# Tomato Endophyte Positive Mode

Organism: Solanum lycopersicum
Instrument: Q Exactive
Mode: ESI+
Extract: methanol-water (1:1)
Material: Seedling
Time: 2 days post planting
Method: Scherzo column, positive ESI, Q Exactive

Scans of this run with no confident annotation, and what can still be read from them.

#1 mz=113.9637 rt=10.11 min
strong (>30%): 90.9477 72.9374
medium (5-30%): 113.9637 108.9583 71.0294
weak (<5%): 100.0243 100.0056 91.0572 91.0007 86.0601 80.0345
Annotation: Probably not a sample metabolite as such: iron adduct ion, FeC2H4NO+. Estimated probability 0.97.

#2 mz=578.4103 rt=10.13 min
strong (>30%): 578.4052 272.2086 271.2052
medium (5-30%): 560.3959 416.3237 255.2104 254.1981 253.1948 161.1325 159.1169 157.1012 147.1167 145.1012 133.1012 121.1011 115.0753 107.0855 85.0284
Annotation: Fragments with one fitting formula: 161.1325 C12H17+, 159.1169 C12H15+, 157.1012 C12H13+, 147.1167 C11H15+, 145.1012 C11H13+, 133.1012 C10H13+, 121.1011 C9H13+, 115.0753 C6H11O2+, 107.0855 C8H11+, 85.0284 C4H5O2+.

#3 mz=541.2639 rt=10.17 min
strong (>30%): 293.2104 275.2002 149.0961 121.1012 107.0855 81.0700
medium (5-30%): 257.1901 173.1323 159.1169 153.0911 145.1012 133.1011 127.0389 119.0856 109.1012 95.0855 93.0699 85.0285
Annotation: Likely formula C27H40O11 ([M+H]+, ion C27H41O11+). Estimated probability 0.80.
Peak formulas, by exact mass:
293.2104 = C18H29O3+
275.2002 = C18H27O2+
257.1901 = C18H25O+
173.1323 = C13H17+
159.1169 = C12H15+
153.0911 = C9H13O2+
149.0961 = C10H13O+
145.1012 = C11H13+
133.1011 = C10H13+
127.0389 = C6H7O3+
121.1012 = C9H13+
119.0856 = C9H11+
109.1012 = C8H13+
107.0855 = C8H11+
95.0855 = C7H11+
93.0699 = C7H9+
85.0285 = C4H5O2+
81.0700 = C6H9+

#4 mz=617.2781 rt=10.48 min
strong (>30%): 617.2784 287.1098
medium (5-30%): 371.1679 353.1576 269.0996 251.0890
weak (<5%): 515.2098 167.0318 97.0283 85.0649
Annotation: [M+Na]+ of C27H46O14; a weak lead is CC(C)CC(=O)OC1C(CO)OC(OC2(CO)OC(CO)C(O)C2O)C(OC(=O)CC(C)C)C1OC(=O)CC(C)C or something close to it. Estimated probability 0.50.
Peak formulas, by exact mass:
617.2784 = C27H46NaO14+ (precursor)
371.1679 = C16H28NaO8+
353.1576 = C16H26NaO7+
287.1098 = C11H20NaO7+
269.0996 = C11H18NaO6+
251.0890 = C11H16NaO5+

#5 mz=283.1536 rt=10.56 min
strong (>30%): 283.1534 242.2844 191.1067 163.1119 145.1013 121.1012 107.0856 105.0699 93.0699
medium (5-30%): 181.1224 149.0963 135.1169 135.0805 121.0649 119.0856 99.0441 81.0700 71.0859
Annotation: Likely formula C15H22O5 ([M+H]+, ion C15H23O5+). Estimated probability 0.74.
Peak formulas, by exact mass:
283.1534 = C15H23O5+ (precursor)
191.1067 = C12H15O2+ (C3H8O3 lost)
181.1224 = C11H17O2+
163.1119 = C11H15O+
149.0963 = C10H13O+
145.1013 = C11H13+
135.1169 = C10H15+
135.0805 = C9H11O+
121.1012 = C9H13+
121.0649 = C8H9O+
119.0856 = C9H11+
107.0856 = C8H11+
105.0699 = C8H9+
99.0441 = C5H7O2+
93.0699 = C7H9+
81.0700 = C6H9+
71.0859 = C5H11+

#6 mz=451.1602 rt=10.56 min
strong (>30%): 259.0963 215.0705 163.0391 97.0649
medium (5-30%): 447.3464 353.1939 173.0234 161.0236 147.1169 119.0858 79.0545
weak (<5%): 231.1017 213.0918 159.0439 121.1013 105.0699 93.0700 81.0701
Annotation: Tentative composition C22H27O10+. Estimated probability 0.82.
Peak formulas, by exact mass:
259.0963 = C15H15O4+
215.0705 = C13H11O3+
163.0391 = C9H7O3+
161.0236 = C9H5O3+
159.0439 = C10H7O2+
147.1169 = C11H15+
121.1013 = C9H13+
119.0858 = C9H11+
97.0649 = C6H9O+
93.0700 = C7H9+
81.0701 = C6H9+
79.0545 = C6H7+

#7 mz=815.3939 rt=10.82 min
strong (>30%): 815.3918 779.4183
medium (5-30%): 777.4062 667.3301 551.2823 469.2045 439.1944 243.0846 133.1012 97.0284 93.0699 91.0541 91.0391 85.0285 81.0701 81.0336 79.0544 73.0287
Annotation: Neutral losses: HCl to 779.4183. Fragments with one fitting formula: 133.1012 C10H13+, 97.0284 C5H5O2+, 93.0699 C7H9+, 91.0541 C7H7+, 91.0391 C3H7O3+, 85.0285 C4H5O2+, 81.0701 C6H9+, 81.0336 C5H5O+, 79.0544 C6H7+, 73.0287 C3H5O2+. Often a marker: 91.0541 (benzyl or tropylium); isomers are possible.

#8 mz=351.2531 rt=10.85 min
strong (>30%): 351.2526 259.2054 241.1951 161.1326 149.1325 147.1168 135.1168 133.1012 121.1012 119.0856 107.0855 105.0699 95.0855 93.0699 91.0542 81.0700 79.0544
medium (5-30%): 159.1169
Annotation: Likely formula C21H34O4 ([M+H]+, ion C21H35O4+). Estimated probability 0.93.
Peak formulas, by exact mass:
351.2526 = C21H35O4+ (precursor)
259.2054 = C18H27O+ (C3H8O3 lost)
241.1951 = C18H25+
161.1326 = C12H17+
159.1169 = C12H15+
149.1325 = C11H17+
147.1168 = C11H15+
135.1168 = C10H15+
133.1012 = C10H13+
121.1012 = C9H13+
119.0856 = C9H11+
107.0855 = C8H11+
105.0699 = C8H9+
95.0855 = C7H11+
93.0699 = C7H9+
91.0542 = C7H7+
81.0700 = C6H9+
79.0544 = C6H7+
